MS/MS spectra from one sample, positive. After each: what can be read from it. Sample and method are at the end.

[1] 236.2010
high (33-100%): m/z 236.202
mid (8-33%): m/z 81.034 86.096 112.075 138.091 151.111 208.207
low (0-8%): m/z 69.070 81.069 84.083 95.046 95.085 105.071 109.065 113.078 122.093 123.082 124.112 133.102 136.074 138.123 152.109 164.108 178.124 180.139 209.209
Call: Likely the lipid FA 10:2 amide of piperidine (C15H25NO, [M+H]+). (p = 0.75). tR 425 s.
Peak formulas, by exact mass: 69.070 C5H9+; 81.034 C5H5O+; 81.069 C6H9+; 86.096 C5H12N+; 95.085 C7H11+; 109.065 C7H9O+; 112.075 C6H10NO+; 124.112 C8H14N+; 133.102 C10H13+; 138.091 C8H12NO+ (loss of C7H14); 151.111 C10H15O+ (loss of C5H11N); 236.202 precursor

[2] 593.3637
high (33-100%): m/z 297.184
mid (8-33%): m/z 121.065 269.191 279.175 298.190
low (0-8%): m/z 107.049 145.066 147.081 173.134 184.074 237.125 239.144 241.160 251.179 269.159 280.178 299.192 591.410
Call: Best ion formula, uncertain: C40H49O4+. (p = 0.52). tR 434 s.
Peak formulas, by exact mass: 107.049 C7H7O+; 121.065 C8H9O+; 279.175 C20H23O+; 297.184 C20H25O2+

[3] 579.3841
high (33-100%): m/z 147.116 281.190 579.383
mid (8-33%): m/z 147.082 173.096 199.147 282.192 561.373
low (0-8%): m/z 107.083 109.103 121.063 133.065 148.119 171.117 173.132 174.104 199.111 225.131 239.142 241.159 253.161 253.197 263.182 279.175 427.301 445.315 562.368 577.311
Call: Precursor loses H2O to 561.373. Small ions: 147.116 C11H15+. tR 438 s.

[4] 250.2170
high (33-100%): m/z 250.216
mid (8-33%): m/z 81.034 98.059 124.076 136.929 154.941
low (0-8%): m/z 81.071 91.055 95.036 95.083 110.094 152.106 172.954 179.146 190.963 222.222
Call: Precursor loses CO to 222.222. Small ions: 81.034 C5H5O+. tR 448 s.

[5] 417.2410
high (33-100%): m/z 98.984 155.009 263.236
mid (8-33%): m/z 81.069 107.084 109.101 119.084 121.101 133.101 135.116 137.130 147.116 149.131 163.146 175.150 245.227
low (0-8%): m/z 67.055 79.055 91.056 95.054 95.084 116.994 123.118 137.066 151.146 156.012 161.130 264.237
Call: Small ions: 147.116 C11H15+, 135.116 C10H15+, 133.101 C10H13+, 121.101 C9H13+, 109.101 C8H13+, 81.069 C6H9+. tR 448 s.

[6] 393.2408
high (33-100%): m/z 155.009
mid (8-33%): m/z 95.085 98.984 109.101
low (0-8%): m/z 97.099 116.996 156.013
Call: Ion formula C19H38O6P+; adduct and structure open. (p = 0.99). tR 467 s.
Peak formulas, by exact mass: 95.085 C7H11+; 98.984 H4O4P+; 109.101 C8H13+; 155.009 C3H8O5P+

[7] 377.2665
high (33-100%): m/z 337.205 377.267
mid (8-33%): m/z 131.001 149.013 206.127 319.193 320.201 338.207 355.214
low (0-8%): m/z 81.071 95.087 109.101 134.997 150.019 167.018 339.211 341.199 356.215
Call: Ion formula C21H38NaO4+; adduct and structure open. This ion alone may not settle the call. Some main peaks are unassigned, so the spectrum may be mixed. tR 489 s.

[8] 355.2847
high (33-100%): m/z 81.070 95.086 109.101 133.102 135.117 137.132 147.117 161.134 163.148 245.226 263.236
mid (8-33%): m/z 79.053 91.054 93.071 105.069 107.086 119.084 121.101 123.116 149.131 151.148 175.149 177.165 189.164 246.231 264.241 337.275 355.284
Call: C21H39O4+; most likely C21H38O4 as [M+H]+. No structure assigned. (p = 0.95). tR 489 s.
Peak formulas, by exact mass: 81.070 C6H9+; 91.054 C7H7+; 93.071 C7H9+; 95.086 C7H11+; 105.069 C8H9+; 107.086 C8H11+; 109.101 C8H13+; 121.101 C9H13+; 123.116 C9H15+; 135.117 C10H15+; 137.132 C10H17+; 147.117 C11H15+; 149.131 C11H17+; 151.148 C11H19+; 163.148 C12H19+; 175.149 C13H19+; 189.164 C14H21+; 245.226 C18H29+; 263.236 C18H31O+ (loss of C3H8O3); 355.284 precursor

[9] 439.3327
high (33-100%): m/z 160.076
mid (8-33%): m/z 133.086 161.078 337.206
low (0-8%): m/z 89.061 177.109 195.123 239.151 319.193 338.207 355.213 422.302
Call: C28H43N2O2+; most likely C28H42N2O2 as [M+H]+. No structure assigned. Likely class: Indoles and derivatives. (p = 0.78). tR 489 s.
Peak formulas, by exact mass: 160.076 C10H10NO+

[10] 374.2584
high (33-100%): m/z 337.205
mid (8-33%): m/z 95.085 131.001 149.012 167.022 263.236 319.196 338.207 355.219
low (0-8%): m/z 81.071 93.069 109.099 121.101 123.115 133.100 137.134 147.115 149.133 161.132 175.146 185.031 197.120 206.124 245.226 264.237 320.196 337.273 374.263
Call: Small ions: 121.101 C9H13+, 95.085 C7H11+. tR 490 s.

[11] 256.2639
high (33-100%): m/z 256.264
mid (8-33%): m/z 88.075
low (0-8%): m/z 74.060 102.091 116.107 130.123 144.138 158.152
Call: Likely amylamine-C11:0, CCCCCCCCCCC(=O)NCCCCC or a close isomer (C16H33NO, [M+H]+). Likely class: Fatty Acyls. (p = 0.74). tR 500 s.
Peak formulas, by exact mass: 74.060 C3H8NO+; 88.075 C4H10NO+; 102.091 C5H12NO+; 116.107 C6H14NO+; 130.123 C7H16NO+; 144.138 C8H18NO+; 256.264 precursor

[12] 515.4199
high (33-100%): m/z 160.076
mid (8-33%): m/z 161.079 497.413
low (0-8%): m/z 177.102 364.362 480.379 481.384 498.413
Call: Tentative formulas, best first: C27H55N4O5+ (75% of fragment height). tR 502 s.

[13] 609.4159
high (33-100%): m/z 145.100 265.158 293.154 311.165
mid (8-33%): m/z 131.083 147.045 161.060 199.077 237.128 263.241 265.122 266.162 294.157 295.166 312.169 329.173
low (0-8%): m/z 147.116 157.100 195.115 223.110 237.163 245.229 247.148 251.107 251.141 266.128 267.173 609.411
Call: Small ions: 157.100 C12H13+. tR 542 s.

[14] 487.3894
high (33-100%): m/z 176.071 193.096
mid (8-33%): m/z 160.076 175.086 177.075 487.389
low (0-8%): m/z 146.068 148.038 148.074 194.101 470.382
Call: Best ion formula, uncertain: C30H51N2O3+. (p = 0.60). tR 549 s.
Peak formulas, by exact mass: 148.038 C8H6NO2+; 160.076 C10H10NO+; 175.086 C10H11N2O+; 176.071 C10H10NO2+; 193.096 C10H13N2O2+; 487.389 precursor

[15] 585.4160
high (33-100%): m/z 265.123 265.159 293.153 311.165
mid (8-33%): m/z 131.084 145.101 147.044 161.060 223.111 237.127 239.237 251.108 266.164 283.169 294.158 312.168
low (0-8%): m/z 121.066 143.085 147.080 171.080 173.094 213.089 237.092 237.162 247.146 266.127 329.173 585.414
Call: Small ions: 145.101 C11H13+, 143.085 C11H11+. tR 561 s.

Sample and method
Source given for the study: food metagenome
Instrument: maXis
Extract: ethanol
Method: dilution 1x
Material: Copper Moon Kenyan coffee beans raw
Data set: GFOP - Food - Plate16 fruit/veg
